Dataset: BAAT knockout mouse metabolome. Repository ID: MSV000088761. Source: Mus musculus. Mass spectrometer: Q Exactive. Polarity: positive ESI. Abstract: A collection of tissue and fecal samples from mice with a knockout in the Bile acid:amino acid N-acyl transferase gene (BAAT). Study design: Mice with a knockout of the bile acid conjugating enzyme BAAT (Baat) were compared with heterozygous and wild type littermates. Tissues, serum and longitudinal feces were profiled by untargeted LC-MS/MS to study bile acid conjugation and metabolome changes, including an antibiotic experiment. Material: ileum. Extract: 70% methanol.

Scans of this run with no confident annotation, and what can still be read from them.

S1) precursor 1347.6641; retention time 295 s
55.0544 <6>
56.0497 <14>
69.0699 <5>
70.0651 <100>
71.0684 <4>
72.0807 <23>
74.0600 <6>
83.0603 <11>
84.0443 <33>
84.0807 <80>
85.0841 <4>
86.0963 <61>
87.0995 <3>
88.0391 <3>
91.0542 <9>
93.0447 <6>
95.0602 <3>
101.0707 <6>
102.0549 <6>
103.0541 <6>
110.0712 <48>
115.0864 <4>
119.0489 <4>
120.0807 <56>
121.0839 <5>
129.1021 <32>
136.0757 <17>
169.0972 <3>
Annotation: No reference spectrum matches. Formula: undetermined. Fragments with one fitting formula: 136.0757 C8H10NO+, 129.1021 C6H13N2O+, 120.0807 C8H10N+, 110.0712 C5H8N3+, 103.0541 C8H7+, 102.0549 C4H8NO2+, 101.0707 C4H9N2O+, 93.0447 C5H5N2+, 91.0542 C7H7+, 86.0963 C5H12N+, 84.0807 C5H10N+, 84.0443 C4H6NO+, 83.0603 C4H7N2+, 74.0600 C3H8NO+, 72.0807 C4H10N+, 70.0651 C4H8N+, 69.0699 C5H9+, 56.0497 C3H6N+, 55.0544 C4H7+. Possible markers: 136.0757 (tyrosine immonium), 120.0807 (phenylalanine immonium), 110.0712 (histidine immonium).

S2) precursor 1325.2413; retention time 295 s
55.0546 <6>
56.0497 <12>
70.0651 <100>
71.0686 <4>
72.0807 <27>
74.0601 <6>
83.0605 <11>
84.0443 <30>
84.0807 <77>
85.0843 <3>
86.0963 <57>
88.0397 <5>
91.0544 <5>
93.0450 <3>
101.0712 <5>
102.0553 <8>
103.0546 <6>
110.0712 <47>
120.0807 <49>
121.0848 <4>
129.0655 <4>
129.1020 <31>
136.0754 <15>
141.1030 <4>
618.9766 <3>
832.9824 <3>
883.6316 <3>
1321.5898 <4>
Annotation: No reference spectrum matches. Formula: undetermined. Fragments with one fitting formula: 136.0754 C8H10NO+, 129.1020 C6H13N2O+, 120.0807 C8H10N+, 110.0712 C5H8N3+, 103.0546 C8H7+, 102.0553 C4H8NO2+, 91.0544 C7H7+, 88.0397 C3H6NO2+, 86.0963 C5H12N+, 84.0807 C5H10N+, 84.0443 C4H6NO+, 83.0605 C4H7N2+, 74.0601 C3H8NO+, 72.0807 C4H10N+, 70.0651 C4H8N+, 56.0497 C3H6N+, 55.0546 C4H7+. Possible markers: 136.0754 (tyrosine immonium), 120.0807 (phenylalanine immonium), 110.0712 (histidine immonium).

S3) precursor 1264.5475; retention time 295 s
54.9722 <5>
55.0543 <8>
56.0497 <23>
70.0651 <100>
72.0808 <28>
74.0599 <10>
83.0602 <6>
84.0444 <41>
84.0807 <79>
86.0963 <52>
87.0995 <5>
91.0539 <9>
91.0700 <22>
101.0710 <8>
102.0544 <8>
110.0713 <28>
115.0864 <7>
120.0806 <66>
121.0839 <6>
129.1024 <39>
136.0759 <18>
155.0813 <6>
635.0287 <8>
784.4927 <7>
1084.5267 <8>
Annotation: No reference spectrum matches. Formula: undetermined. Fragments with one fitting formula: 155.0813 C7H11N2O2+, 136.0759 C8H10NO+, 129.1024 C6H13N2O+, 120.0806 C8H10N+, 115.0864 C5H11N2O+, 110.0713 C5H8N3+, 102.0544 C4H8NO2+, 101.0710 C4H9N2O+, 91.0539 C7H7+, 86.0963 C5H12N+, 84.0807 C5H10N+, 84.0444 C4H6NO+, 83.0602 C4H7N2+, 74.0599 C3H8NO+, 72.0808 C4H10N+, 70.0651 C4H8N+, 56.0497 C3H6N+, 55.0543 C4H7+. Possible markers: 136.0759 (tyrosine immonium), 120.0806 (phenylalanine immonium), 110.0713 (histidine immonium).

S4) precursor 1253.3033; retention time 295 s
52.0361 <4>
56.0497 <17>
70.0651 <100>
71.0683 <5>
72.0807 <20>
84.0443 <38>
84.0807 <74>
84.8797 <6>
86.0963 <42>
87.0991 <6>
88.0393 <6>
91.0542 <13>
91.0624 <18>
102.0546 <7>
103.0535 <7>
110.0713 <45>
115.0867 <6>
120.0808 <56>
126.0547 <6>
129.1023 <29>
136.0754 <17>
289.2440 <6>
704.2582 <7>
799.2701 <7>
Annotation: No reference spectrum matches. Formula: undetermined. Fragments with one fitting formula: 136.0754 C8H10NO+, 129.1023 C6H13N2O+, 126.0547 C6H8NO2+, 120.0808 C8H10N+, 115.0867 C5H11N2O+, 110.0713 C5H8N3+, 103.0535 C8H7+, 102.0546 C4H8NO2+, 91.0542 C7H7+, 88.0393 C3H6NO2+, 86.0963 C5H12N+, 84.0807 C5H10N+, 84.0443 C4H6NO+, 72.0807 C4H10N+, 70.0651 C4H8N+, 56.0497 C3H6N+. Possible markers: 136.0754 (tyrosine immonium), 120.0808 (phenylalanine immonium), 110.0713 (histidine immonium).

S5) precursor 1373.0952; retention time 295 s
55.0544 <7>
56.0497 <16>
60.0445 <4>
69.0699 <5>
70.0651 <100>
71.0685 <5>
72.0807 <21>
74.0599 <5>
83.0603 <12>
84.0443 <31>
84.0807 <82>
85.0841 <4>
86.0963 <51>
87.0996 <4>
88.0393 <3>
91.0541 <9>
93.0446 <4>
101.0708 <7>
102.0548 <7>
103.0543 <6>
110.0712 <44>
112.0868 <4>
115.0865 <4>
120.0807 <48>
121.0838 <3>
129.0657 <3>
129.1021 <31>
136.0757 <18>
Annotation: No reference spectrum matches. Formula: undetermined. Fragments with one fitting formula: 136.0757 C8H10NO+, 129.1021 C6H13N2O+, 120.0807 C8H10N+, 110.0712 C5H8N3+, 103.0543 C8H7+, 102.0548 C4H8NO2+, 101.0708 C4H9N2O+, 91.0541 C7H7+, 86.0963 C5H12N+, 84.0807 C5H10N+, 84.0443 C4H6NO+, 83.0603 C4H7N2+, 74.0599 C3H8NO+, 72.0807 C4H10N+, 70.0651 C4H8N+, 56.0497 C3H6N+, 55.0544 C4H7+. Possible markers: 136.0757 (tyrosine immonium), 120.0807 (phenylalanine immonium), 110.0712 (histidine immonium).

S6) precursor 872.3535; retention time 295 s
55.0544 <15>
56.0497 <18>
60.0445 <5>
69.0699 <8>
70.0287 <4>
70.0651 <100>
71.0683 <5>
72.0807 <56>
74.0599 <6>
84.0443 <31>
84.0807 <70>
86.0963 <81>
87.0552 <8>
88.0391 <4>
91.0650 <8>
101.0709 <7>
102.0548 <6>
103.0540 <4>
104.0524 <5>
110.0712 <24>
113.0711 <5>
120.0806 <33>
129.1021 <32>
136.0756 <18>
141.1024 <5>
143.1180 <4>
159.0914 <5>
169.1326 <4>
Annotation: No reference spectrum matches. Formula: undetermined. Fragments with one fitting formula: 136.0756 C8H10NO+, 129.1021 C6H13N2O+, 120.0806 C8H10N+, 110.0712 C5H8N3+, 102.0548 C4H8NO2+, 101.0709 C4H9N2O+, 87.0552 C3H7N2O+, 86.0963 C5H12N+, 84.0807 C5H10N+, 84.0443 C4H6NO+, 74.0599 C3H8NO+, 72.0807 C4H10N+, 70.0651 C4H8N+, 69.0699 C5H9+, 60.0445 C2H6NO+, 56.0497 C3H6N+, 55.0544 C4H7+. Possible markers: 136.0756 (tyrosine immonium), 120.0806 (phenylalanine immonium), 110.0712 (histidine immonium).

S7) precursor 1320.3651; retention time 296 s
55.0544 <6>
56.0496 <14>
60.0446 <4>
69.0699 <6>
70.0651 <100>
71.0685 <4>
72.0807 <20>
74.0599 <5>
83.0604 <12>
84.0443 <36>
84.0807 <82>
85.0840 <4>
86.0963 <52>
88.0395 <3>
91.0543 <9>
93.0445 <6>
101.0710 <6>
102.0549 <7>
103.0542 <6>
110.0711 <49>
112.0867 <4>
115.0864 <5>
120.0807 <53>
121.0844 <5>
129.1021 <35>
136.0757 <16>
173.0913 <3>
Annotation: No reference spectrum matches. Formula: undetermined. Fragments with one fitting formula: 136.0757 C8H10NO+, 129.1021 C6H13N2O+, 120.0807 C8H10N+, 115.0864 C5H11N2O+, 110.0711 C5H8N3+, 103.0542 C8H7+, 102.0549 C4H8NO2+, 101.0710 C4H9N2O+, 93.0445 C5H5N2+, 91.0543 C7H7+, 86.0963 C5H12N+, 84.0807 C5H10N+, 84.0443 C4H6NO+, 83.0604 C4H7N2+, 72.0807 C4H10N+, 70.0651 C4H8N+, 69.0699 C5H9+, 56.0496 C3H6N+, 55.0544 C4H7+. Possible markers: 136.0757 (tyrosine immonium), 120.0807 (phenylalanine immonium), 110.0711 (histidine immonium).

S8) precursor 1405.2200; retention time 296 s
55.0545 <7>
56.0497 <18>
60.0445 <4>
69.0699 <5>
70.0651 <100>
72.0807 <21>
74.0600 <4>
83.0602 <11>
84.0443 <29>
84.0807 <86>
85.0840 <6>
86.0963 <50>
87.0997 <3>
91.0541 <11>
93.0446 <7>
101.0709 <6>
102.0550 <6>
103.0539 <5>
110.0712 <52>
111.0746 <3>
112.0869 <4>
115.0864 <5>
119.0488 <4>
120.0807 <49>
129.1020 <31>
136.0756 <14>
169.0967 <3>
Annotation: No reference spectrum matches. Formula: undetermined. Fragments with one fitting formula: 136.0756 C8H10NO+, 129.1020 C6H13N2O+, 120.0807 C8H10N+, 115.0864 C5H11N2O+, 110.0712 C5H8N3+, 102.0550 C4H8NO2+, 101.0709 C4H9N2O+, 93.0446 C5H5N2+, 91.0541 C7H7+, 86.0963 C5H12N+, 84.0807 C5H10N+, 84.0443 C4H6NO+, 83.0602 C4H7N2+, 72.0807 C4H10N+, 70.0651 C4H8N+, 69.0699 C5H9+, 56.0497 C3H6N+, 55.0545 C4H7+. Possible markers: 120.0807 (phenylalanine immonium), 110.0712 (histidine immonium), 86.0963 (leucine or isoleucine immonium).

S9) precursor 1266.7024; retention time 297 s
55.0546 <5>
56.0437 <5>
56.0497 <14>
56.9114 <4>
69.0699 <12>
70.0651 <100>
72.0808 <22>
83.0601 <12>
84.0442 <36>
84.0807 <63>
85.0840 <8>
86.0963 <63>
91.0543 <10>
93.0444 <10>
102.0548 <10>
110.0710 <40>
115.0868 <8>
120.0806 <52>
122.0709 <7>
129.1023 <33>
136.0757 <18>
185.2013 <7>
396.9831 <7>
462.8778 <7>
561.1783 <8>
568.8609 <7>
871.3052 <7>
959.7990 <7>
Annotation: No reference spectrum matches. Formula: undetermined. Fragments with one fitting formula: 136.0757 C8H10NO+, 129.1023 C6H13N2O+, 122.0709 C6H8N3+, 120.0806 C8H10N+, 115.0868 C5H11N2O+, 110.0710 C5H8N3+, 102.0548 C4H8NO2+, 93.0444 C5H5N2+, 91.0543 C7H7+, 86.0963 C5H12N+, 84.0807 C5H10N+, 84.0442 C4H6NO+, 83.0601 C4H7N2+, 72.0808 C4H10N+, 70.0651 C4H8N+, 69.0699 C5H9+, 56.0497 C3H6N+. Possible markers: 136.0757 (tyrosine immonium), 120.0806 (phenylalanine immonium), 110.0710 (histidine immonium).

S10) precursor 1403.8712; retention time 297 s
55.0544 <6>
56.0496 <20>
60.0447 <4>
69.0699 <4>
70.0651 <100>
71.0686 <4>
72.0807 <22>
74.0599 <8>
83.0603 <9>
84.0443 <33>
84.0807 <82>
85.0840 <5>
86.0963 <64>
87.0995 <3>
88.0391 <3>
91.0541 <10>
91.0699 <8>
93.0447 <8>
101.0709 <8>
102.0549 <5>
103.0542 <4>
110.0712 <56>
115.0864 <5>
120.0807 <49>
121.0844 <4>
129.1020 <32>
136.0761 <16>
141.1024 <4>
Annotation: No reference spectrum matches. Formula: undetermined. Fragments with one fitting formula: 136.0761 C8H10NO+, 129.1020 C6H13N2O+, 120.0807 C8H10N+, 115.0864 C5H11N2O+, 110.0712 C5H8N3+, 102.0549 C4H8NO2+, 101.0709 C4H9N2O+, 93.0447 C5H5N2+, 91.0541 C7H7+, 86.0963 C5H12N+, 84.0807 C5H10N+, 84.0443 C4H6NO+, 83.0603 C4H7N2+, 74.0599 C3H8NO+, 72.0807 C4H10N+, 70.0651 C4H8N+, 56.0496 C3H6N+, 55.0544 C4H7+. Possible markers: 136.0761 (tyrosine immonium), 120.0807 (phenylalanine immonium), 110.0712 (histidine immonium).

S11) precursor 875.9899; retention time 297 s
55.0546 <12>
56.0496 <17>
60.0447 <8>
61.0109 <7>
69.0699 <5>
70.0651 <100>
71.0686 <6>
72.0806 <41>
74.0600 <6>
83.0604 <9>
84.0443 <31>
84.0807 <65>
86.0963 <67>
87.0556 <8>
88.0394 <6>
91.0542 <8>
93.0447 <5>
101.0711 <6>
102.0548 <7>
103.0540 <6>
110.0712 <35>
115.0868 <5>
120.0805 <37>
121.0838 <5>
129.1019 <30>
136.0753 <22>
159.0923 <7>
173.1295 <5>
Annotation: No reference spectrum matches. Formula: undetermined. Fragments with one fitting formula: 136.0753 C8H10NO+, 129.1019 C6H13N2O+, 120.0805 C8H10N+, 110.0712 C5H8N3+, 103.0540 C8H7+, 102.0548 C4H8NO2+, 101.0711 C4H9N2O+, 93.0447 C5H5N2+, 91.0542 C7H7+, 88.0394 C3H6NO2+, 87.0556 C3H7N2O+, 86.0963 C5H12N+, 84.0807 C5H10N+, 84.0443 C4H6NO+, 83.0604 C4H7N2+, 74.0600 C3H8NO+, 72.0806 C4H10N+, 70.0651 C4H8N+, 69.0699 C5H9+, 60.0447 C2H6NO+, 56.0496 C3H6N+, 55.0546 C4H7+. Possible markers: 136.0753 (tyrosine immonium), 120.0805 (phenylalanine immonium), 110.0712 (histidine immonium).

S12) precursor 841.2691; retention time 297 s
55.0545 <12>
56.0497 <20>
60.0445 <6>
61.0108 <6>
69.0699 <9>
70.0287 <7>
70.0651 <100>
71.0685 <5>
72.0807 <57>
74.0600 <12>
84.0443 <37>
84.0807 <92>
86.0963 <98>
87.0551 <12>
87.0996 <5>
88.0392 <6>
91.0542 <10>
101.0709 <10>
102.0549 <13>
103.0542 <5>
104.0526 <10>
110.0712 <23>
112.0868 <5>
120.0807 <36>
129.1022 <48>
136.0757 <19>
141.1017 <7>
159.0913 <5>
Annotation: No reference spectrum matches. Formula: undetermined. Fragments with one fitting formula: 159.0913 C10H11N2+, 141.1017 C7H13N2O+, 136.0757 C8H10NO+, 129.1022 C6H13N2O+, 120.0807 C8H10N+, 110.0712 C5H8N3+, 102.0549 C4H8NO2+, 101.0709 C4H9N2O+, 91.0542 C7H7+, 88.0392 C3H6NO2+, 87.0551 C3H7N2O+, 86.0963 C5H12N+, 84.0807 C5H10N+, 84.0443 C4H6NO+, 74.0600 C3H8NO+, 72.0807 C4H10N+, 70.0651 C4H8N+, 70.0287 C3H4NO+, 69.0699 C5H9+, 60.0445 C2H6NO+, 56.0497 C3H6N+, 55.0545 C4H7+. Possible markers: 136.0757 (tyrosine immonium), 120.0807 (phenylalanine immonium), 110.0712 (histidine immonium).

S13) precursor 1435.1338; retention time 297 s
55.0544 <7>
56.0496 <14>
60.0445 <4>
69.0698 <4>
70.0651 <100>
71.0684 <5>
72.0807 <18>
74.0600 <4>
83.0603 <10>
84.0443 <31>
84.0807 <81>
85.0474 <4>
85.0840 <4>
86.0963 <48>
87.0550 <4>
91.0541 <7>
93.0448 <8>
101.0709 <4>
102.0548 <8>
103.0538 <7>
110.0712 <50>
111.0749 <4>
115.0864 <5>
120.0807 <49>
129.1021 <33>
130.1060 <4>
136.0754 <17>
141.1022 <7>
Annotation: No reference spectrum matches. Formula: undetermined. Fragments with one fitting formula: 141.1022 C7H13N2O+, 136.0754 C8H10NO+, 129.1021 C6H13N2O+, 120.0807 C8H10N+, 110.0712 C5H8N3+, 103.0538 C8H7+, 102.0548 C4H8NO2+, 93.0448 C5H5N2+, 91.0541 C7H7+, 86.0963 C5H12N+, 84.0807 C5H10N+, 84.0443 C4H6NO+, 83.0603 C4H7N2+, 72.0807 C4H10N+, 70.0651 C4H8N+, 56.0496 C3H6N+, 55.0544 C4H7+. Possible markers: 136.0754 (tyrosine immonium), 120.0807 (phenylalanine immonium), 110.0712 (histidine immonium).

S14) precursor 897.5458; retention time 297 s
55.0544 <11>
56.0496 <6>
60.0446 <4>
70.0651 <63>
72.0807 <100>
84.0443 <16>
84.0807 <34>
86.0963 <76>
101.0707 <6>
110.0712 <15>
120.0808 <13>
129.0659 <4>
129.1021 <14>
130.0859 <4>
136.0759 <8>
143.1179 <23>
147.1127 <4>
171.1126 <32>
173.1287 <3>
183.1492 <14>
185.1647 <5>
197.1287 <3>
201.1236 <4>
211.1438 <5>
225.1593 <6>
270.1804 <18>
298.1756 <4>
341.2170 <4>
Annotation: Ion formula probably C48H78N2NaO12+. Another ion of the same compound would help confirm this. (p = 0.59).
Peak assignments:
- 225.1593 = C12H21N2O2+
- 211.1438 = C11H19N2O2+
- 201.1236 = C9H17N2O3+
- 185.1647 = C10H21N2O+
- 183.1492 = C10H19N2O+
- 171.1126 = C8H15N2O2+
- 147.1127 = C6H15N2O2+
- 143.1179 = C7H15N2O+
- 136.0759 = C8H10NO+
- 129.1021 = C6H13N2O+
- 120.0808 = C8H10N+
- 101.0707 = C4H9N2O+
- 86.0963 = C5H12N+
- 84.0807 = C5H10N+
- 84.0443 = C4H6NO+
- 72.0807 = C4H10N+
- 70.0651 = C4H8N+
- 56.0496 = C3H6N+
- 55.0544 = C4H7+

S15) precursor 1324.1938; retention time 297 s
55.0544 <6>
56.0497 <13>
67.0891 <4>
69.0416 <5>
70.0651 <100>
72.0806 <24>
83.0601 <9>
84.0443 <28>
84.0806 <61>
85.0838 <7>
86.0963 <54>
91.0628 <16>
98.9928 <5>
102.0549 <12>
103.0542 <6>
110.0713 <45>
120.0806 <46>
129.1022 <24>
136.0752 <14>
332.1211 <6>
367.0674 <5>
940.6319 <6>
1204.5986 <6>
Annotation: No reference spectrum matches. Formula: undetermined. Fragments with one fitting formula: 136.0752 C8H10NO+, 129.1022 C6H13N2O+, 120.0806 C8H10N+, 110.0713 C5H8N3+, 103.0542 C8H7+, 102.0549 C4H8NO2+, 86.0963 C5H12N+, 84.0806 C5H10N+, 84.0443 C4H6NO+, 83.0601 C4H7N2+, 72.0806 C4H10N+, 70.0651 C4H8N+, 56.0497 C3H6N+, 55.0544 C4H7+. Possible markers: 120.0806 (phenylalanine immonium), 110.0713 (histidine immonium), 86.0963 (leucine or isoleucine immonium).

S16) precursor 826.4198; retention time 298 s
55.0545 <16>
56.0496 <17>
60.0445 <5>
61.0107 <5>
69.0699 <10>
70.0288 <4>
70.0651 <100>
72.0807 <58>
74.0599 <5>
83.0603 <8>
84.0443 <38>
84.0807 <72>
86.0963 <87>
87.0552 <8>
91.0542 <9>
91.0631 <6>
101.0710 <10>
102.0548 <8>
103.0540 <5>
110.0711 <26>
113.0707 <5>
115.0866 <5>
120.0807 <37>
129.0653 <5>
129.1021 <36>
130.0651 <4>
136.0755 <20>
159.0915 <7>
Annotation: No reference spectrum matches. Formula: undetermined. Fragments with one fitting formula: 159.0915 C10H11N2+, 136.0755 C8H10NO+, 129.1021 C6H13N2O+, 129.0653 C5H9N2O2+, 120.0807 C8H10N+, 110.0711 C5H8N3+, 103.0540 C8H7+, 102.0548 C4H8NO2+, 101.0710 C4H9N2O+, 91.0542 C7H7+, 87.0552 C3H7N2O+, 86.0963 C5H12N+, 84.0807 C5H10N+, 84.0443 C4H6NO+, 83.0603 C4H7N2+, 72.0807 C4H10N+, 70.0651 C4H8N+, 69.0699 C5H9+, 60.0445 C2H6NO+, 56.0496 C3H6N+, 55.0545 C4H7+. Possible markers: 136.0755 (tyrosine immonium), 120.0807 (phenylalanine immonium), 110.0711 (histidine immonium).

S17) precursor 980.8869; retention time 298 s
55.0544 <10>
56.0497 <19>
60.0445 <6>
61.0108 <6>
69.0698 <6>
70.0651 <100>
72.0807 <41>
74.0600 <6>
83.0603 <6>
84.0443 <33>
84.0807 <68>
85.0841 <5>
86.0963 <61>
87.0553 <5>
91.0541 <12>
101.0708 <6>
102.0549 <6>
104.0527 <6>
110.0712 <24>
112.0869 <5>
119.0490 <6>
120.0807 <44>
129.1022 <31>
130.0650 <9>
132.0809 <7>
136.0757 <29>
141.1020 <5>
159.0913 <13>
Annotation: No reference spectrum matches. Formula: undetermined. Fragments with one fitting formula: 159.0913 C10H11N2+, 141.1020 C7H13N2O+, 136.0757 C8H10NO+, 132.0809 C9H10N+, 130.0650 C9H8N+, 129.1022 C6H13N2O+, 120.0807 C8H10N+, 112.0869 C5H10N3+, 110.0712 C5H8N3+, 102.0549 C4H8NO2+, 101.0708 C4H9N2O+, 91.0541 C7H7+, 86.0963 C5H12N+, 84.0807 C5H10N+, 84.0443 C4H6NO+, 83.0603 C4H7N2+, 74.0600 C3H8NO+, 72.0807 C4H10N+, 70.0651 C4H8N+, 69.0698 C5H9+, 60.0445 C2H6NO+, 56.0497 C3H6N+, 55.0544 C4H7+. Possible markers: 136.0757 (tyrosine immonium), 120.0807 (phenylalanine immonium), 110.0712 (histidine immonium).

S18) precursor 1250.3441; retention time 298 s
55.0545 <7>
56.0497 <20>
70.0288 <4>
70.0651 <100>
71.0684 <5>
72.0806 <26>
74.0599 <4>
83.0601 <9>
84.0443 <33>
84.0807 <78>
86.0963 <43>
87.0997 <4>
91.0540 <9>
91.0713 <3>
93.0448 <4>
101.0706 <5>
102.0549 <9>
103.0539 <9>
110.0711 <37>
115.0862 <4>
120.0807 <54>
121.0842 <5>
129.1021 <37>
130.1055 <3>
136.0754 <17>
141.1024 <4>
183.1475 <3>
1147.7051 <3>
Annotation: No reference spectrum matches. Formula: undetermined. Fragments with one fitting formula: 136.0754 C8H10NO+, 129.1021 C6H13N2O+, 120.0807 C8H10N+, 110.0711 C5H8N3+, 103.0539 C8H7+, 102.0549 C4H8NO2+, 101.0706 C4H9N2O+, 91.0540 C7H7+, 86.0963 C5H12N+, 84.0807 C5H10N+, 84.0443 C4H6NO+, 83.0601 C4H7N2+, 72.0806 C4H10N+, 70.0651 C4H8N+, 56.0497 C3H6N+, 55.0545 C4H7+. Possible markers: 136.0754 (tyrosine immonium), 120.0807 (phenylalanine immonium), 110.0711 (histidine immonium).

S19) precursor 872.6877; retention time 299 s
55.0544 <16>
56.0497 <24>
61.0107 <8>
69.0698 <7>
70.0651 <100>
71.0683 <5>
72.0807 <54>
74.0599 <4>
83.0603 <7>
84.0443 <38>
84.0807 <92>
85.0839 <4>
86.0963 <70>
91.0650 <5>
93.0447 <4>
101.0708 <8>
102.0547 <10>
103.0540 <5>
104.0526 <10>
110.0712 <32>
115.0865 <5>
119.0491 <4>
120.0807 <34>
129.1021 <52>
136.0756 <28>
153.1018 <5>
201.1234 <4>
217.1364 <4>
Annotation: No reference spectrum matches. Formula: undetermined. Fragments with one fitting formula: 136.0756 C8H10NO+, 129.1021 C6H13N2O+, 120.0807 C8H10N+, 110.0712 C5H8N3+, 103.0540 C8H7+, 102.0547 C4H8NO2+, 101.0708 C4H9N2O+, 86.0963 C5H12N+, 84.0807 C5H10N+, 84.0443 C4H6NO+, 83.0603 C4H7N2+, 72.0807 C4H10N+, 70.0651 C4H8N+, 69.0698 C5H9+, 56.0497 C3H6N+, 55.0544 C4H7+. Possible markers: 136.0756 (tyrosine immonium), 120.0807 (phenylalanine immonium), 110.0712 (histidine immonium).
